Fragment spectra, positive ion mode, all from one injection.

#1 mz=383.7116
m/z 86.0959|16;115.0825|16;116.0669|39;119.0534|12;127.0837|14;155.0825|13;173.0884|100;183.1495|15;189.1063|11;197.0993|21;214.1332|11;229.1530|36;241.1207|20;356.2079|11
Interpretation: Small ions: 86.0959 C5H12N+. Elutes at 2.0 min.

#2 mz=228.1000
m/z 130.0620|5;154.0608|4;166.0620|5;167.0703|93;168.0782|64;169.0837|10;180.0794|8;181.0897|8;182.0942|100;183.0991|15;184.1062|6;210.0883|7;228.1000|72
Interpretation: Losses from the precursor: CH2O2 to 182.0942, C2H4O2 to 168.0782. Elutes at 2.3 min.

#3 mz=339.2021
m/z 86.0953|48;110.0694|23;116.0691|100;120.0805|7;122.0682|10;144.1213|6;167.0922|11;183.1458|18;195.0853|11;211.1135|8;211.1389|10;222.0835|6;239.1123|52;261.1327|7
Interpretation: Candidate ion formulas, none certain: C16H27N4O4+ 0.09. Small ions: 116.0691 C5H10NO2+, 86.0953 C5H12N+. Elutes at 2.5 min.

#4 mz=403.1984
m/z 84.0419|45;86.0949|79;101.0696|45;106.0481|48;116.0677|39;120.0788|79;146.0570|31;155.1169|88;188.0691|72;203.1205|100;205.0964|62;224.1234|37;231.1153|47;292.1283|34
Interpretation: Small ions: 101.0696 C4H9N2O+. Elutes at 2.5 min.

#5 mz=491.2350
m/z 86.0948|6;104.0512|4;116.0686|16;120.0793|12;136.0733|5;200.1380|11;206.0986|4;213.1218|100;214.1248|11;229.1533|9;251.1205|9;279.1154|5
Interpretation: Best ion formula, uncertain: C24H35N4O5S+. This scan alone may not settle the call. (p = 0.56). Elutes at 2.5 min.
Possible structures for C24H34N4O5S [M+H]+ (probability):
- CSCCC(N)C(=O)NC(Cc1ccccc1)C(=O)N1CCCC1C(=O)N1CCCC1C(=O)O (in silico) 11%
- something else 89%
Peaks:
- 200.1380 C9H18N3O2+
- 206.0986 C12H16NS+
- 213.1218 C10H17N2O3+
- 229.1533 C11H21N2O3+
- 251.1205 C13H19N2OS+

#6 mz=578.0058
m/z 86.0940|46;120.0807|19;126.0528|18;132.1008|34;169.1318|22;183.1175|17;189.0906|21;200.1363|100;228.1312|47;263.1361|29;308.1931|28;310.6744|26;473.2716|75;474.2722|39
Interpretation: Unassigned. Elutes at 3.0 min.

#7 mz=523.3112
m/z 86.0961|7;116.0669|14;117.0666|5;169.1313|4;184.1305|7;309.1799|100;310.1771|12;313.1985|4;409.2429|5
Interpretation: C26H43N4O7+; most likely C26H42N4O7 as [M+H]+. No structure assigned. This scan alone may not settle the call. (p = 0.86). Elutes at 3.3 min.
Peaks:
- 86.0961 C5H12N+
- 117.0666 C4H9N2O2+
- 309.1799 C16H25N2O4+
- 409.2429 C20H33N4O5+

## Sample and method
Species named by the depositors: Homo sapiens
Mass spectrometer: maXis
Medium: brain heart infusion broth
Setting: anaerobic
Extract: SPE, 100% methanol elution
Method: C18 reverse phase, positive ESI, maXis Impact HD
Material: culture supernatant
Strain: Clostridium bolteae CC43 001B
Project: HMP cultures full set
